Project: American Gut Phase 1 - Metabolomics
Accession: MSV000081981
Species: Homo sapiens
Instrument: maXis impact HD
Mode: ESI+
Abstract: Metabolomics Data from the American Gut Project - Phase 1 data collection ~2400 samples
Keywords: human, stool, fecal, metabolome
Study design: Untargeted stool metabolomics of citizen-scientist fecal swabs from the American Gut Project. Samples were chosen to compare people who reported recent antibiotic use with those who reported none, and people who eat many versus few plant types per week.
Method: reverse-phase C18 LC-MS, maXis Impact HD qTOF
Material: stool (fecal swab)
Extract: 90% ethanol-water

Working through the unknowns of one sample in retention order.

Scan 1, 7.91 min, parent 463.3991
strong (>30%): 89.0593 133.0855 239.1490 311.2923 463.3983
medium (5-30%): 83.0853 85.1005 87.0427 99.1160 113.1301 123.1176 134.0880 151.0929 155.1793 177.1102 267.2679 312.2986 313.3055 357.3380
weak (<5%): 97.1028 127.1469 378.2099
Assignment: Tentatively 2-[2-[2-[2-(2-hexadecoxyethoxy)ethoxy]ethoxy]ethoxy]ethanol, CCCCCCCCCCCCCCCCOCCOCCOCCOCCOCCO or a related isomer (C26H54O6, [M+H]+).
Candidates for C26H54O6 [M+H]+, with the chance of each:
  2-[2-[2-[2-(2-hexadecoxyethoxy)ethoxy]ethoxy]ethoxy]ethanol, CCCCCCCCCCCCCCCCOCCOCCOCCOCCOCCO 51%
  something else 49%
Annotated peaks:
  463.3983: C26H55O6+ precursor
  239.1490: C10H23O6+
  155.1793: C11H23+
  127.1469: C9H19+
  99.1160: C7H15+
  87.0427: C4H7O2+
  85.1005: C6H13+
  83.0853: C6H11+

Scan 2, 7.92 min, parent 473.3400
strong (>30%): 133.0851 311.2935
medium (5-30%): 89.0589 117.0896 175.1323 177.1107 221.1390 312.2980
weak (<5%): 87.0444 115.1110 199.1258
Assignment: Tentatively Phylloquinone, CC(=CCC1=C(C)C(=O)c2ccccc2C1=O)CCCC(C)CCCC(C)CCCC(C)C or a related isomer (C31H46O2, [M+Na]+). A better scan would help confirm this.
Candidates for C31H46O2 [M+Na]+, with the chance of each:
  Phylloquinone, CC(=CCC1=C(C)C(=O)c2ccccc2C1=O)CCCC(C)CCCC(C)CCCC(C)C 53%
  something else 47%
Annotated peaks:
  311.2935: C20H39O2+
  117.0896: C6H13O2+
  115.1110: C7H15O+

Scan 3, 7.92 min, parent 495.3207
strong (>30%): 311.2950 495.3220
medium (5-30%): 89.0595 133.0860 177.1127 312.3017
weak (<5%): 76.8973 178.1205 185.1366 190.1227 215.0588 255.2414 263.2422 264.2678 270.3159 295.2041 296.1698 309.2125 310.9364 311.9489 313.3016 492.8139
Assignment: Small ions: 133.0860 C6H13O3+, 89.0595 C4H9O2+. Possible markers: 133.0860 (polyethylene glycol unit), 89.0595 (polyethylene glycol unit). No confident formula. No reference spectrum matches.

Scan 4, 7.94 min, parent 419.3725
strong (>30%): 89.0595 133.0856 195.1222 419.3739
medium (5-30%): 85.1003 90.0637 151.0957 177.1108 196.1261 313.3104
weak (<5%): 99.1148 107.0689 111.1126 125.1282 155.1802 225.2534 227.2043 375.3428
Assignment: [M+H]+ of C24H50O5; probably 2-[2-[2-(2-hexadecoxyethoxy)ethoxy]ethoxy]ethanol, CCCCCCCCCCCCCCCCOCCOCCOCCOCCO or a near isomer. Class: Organooxygen compounds.
Candidates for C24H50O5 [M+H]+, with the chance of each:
  2-[2-[2-(2-hexadecoxyethoxy)ethoxy]ethoxy]ethanol, CCCCCCCCCCCCCCCCOCCOCCOCCOCCO 72%
  something else 28%
Annotated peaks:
  419.3739: C24H51O5+ precursor
  313.3104: C20H41O2+
  195.1222: C8H19O5+
  151.0957: C6H15O4+
  107.0689: C4H11O3+
  85.1003: C6H13+

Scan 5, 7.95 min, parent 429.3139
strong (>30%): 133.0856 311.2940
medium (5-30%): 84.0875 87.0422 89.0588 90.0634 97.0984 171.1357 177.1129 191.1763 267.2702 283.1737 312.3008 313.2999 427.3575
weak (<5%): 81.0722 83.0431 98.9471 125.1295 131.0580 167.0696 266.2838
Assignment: Small ions: 133.0856 C6H13O3+, 89.0588 C4H9O2+. Possible markers: 133.0856 (polyethylene glycol unit). No confident formula. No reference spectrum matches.

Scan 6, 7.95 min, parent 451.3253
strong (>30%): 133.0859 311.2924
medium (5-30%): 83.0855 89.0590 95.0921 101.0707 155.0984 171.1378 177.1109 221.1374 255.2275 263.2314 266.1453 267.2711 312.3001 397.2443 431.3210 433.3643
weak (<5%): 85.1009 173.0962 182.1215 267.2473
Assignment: Tentative formulas, best first: C23H47O8+ 0.54. Top candidate: [M+H]+ of C23H46O8. Assuming C23H47O8+: peaks explained: 311.2924 C20H39O2+, 221.1374 C10H21O5+, 173.0962 C12H13O+, 171.1378 C10H19O2+, 133.0859 C6H13O3+, 89.0590 C4H9O2+, 85.1009 C6H13+, 83.0855 C6H11+. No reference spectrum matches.

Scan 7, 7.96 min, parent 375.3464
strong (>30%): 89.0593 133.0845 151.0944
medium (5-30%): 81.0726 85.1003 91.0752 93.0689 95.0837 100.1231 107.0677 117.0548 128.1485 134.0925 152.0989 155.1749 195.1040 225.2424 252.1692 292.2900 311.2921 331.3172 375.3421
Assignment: C22H47O4+; most likely C22H46O4 as [M+H]+. No structure assigned. A better scan would help confirm this.
Candidates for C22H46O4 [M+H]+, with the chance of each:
  2-[2-(2-hexadecoxyethoxy)ethoxy]ethanol, CCCCCCCCCCCCCCCCOCCOCCOCCO 35%
  2-[2-(2-hexadecan-6-yloxyethoxy)ethoxy]ethanol, CCCCCCCCCCC(CCCCC)OCCOCCOCCO 4%
  2-(3-hexadecoxy-2-methoxypropoxy)ethanol, CCCCCCCCCCCCCCCCOCC(COCCO)OC 3%
  2-[2-[2-(2-hexyldecoxy)ethoxy]ethoxy]ethanol, CCCCCCCCC(CCCCCC)COCCOCCOCCO 3%
  something else 55%
Annotated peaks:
  375.3421: C22H47O4+ precursor
  311.2921: C20H39O2+ (C2H8O2 lost)
  117.0548: C5H9O3+
  93.0689: C7H9+
  91.0752: C4H11O2+
  85.1003: C6H13+

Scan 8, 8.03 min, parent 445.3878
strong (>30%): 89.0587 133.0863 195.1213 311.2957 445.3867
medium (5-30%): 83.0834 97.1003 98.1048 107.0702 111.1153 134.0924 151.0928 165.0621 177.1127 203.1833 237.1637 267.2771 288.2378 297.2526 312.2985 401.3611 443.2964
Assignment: Ion formula probably C26H53O5+.
Candidates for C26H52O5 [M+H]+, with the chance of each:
  2-[2-[2-(2-octadec-9-enoxyethoxy)ethoxy]ethoxy]ethanol, CCCCCCCCC=CCCCCCCCCOCCOCCOCCOCCO 14%
  something else 86%
Annotated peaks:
  445.3867: C26H53O5+ precursor
  401.3611: C24H49O4+ (C2H4O lost)
  195.1213: C8H19O5+
  107.0702: C4H11O3+
  97.1003: C7H13+

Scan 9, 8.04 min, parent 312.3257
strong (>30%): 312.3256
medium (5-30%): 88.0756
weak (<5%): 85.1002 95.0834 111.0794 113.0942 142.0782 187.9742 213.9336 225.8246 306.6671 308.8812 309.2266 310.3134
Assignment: The ion is C20H42NO+.

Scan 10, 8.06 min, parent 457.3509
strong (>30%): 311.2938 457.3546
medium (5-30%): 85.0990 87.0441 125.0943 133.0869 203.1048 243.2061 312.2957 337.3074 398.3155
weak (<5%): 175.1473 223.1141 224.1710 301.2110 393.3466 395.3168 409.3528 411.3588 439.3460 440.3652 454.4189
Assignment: Precursor loses C6H10O4 to 311.2938. Small ions: 87.0441 C4H7O2+. Tentative formulas, best first: C26H49O6+ 0.17. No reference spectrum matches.

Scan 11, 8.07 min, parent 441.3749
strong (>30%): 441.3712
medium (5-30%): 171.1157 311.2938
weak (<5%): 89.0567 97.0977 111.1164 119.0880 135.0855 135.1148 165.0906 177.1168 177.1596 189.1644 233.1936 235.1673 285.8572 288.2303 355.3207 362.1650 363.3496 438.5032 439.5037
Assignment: Small ions: 171.1157 C13H15+, 111.1164 C8H15+. No confident formula. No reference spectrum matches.

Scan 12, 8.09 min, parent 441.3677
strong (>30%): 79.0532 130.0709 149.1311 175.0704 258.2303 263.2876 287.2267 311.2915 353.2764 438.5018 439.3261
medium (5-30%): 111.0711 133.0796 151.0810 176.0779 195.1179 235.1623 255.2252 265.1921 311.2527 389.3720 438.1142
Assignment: Small ions: 149.1311 C11H17+, 79.0532 C6H7+. No confident formula. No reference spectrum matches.

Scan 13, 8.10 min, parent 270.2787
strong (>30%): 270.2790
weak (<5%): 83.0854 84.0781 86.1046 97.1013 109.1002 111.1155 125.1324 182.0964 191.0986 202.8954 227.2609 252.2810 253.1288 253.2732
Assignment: Ion formula probably C17H36NO+.

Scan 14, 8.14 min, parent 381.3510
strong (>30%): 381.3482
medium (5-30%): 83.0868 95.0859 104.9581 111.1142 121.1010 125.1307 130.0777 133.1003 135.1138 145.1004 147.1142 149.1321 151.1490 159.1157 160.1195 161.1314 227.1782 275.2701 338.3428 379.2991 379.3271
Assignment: Ion formula probably C28H45+.

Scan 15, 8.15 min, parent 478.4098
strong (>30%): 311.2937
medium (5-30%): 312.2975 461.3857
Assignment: The ion is C26H56NO6+. Some main peaks are unassigned, so the spectrum may be mixed.

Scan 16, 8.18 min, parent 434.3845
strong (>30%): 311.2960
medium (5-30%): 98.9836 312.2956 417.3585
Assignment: The ion is C24H52NO5+. Some main peaks are unassigned, so the spectrum may be mixed.

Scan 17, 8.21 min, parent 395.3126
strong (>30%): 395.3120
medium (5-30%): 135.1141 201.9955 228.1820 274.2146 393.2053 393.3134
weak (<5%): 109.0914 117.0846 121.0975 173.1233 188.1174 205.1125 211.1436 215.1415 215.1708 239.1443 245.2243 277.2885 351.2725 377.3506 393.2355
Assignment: Ion formula probably C24H43O4+. A better scan would help confirm this.

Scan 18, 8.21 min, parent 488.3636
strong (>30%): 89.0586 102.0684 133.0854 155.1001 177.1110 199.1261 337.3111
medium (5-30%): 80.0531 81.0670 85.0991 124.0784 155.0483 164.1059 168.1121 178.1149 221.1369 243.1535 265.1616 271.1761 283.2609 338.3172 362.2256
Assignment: Small ions: 168.1121 C8H14N3O+, 133.0854 C6H13O3+, 89.0586 C4H9O2+. Possible markers: 133.0854 (polyethylene glycol unit), 89.0586 (polyethylene glycol unit). No confident formula. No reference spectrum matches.

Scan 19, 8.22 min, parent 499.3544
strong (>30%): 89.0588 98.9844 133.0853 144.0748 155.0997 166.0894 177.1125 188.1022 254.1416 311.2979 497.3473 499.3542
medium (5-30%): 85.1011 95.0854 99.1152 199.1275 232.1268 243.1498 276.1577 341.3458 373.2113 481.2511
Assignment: Small ions: 95.0854 C7H11+, 89.0588 C4H9O2+, 85.1011 C6H13+. Possible markers: 89.0588 (polyethylene glycol unit). No confident formula. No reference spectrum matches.

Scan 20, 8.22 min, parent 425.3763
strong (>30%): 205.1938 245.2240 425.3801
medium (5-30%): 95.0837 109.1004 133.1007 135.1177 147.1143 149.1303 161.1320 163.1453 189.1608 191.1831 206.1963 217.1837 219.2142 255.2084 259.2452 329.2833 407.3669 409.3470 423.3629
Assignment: Small ions: 161.1320 C12H17+, 133.1007 C10H13+, 109.1004 C8H13+. No confident formula. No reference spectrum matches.

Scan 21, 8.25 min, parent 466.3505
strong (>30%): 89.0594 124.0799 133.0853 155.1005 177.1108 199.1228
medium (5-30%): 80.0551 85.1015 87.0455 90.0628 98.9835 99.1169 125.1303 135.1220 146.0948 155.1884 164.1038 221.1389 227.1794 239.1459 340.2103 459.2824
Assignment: Ion formula probably C27H48NO5+. A better scan would help confirm this.
Annotated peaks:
  340.2103: C18H30NO5+
  227.1794: C17H23+
  99.1169: C7H15+
  85.1015: C6H13+

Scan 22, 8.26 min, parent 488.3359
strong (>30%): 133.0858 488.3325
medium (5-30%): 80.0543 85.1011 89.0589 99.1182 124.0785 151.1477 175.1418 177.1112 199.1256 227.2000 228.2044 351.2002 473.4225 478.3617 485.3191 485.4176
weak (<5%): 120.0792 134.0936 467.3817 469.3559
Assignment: Small ions: 151.1477 C11H19+, 133.0858 C6H13O3+, 89.0589 C4H9O2+, 85.1011 C6H13+. Possible markers: 133.0858 (polyethylene glycol unit), 89.0589 (polyethylene glycol unit). No confident formula. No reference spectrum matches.
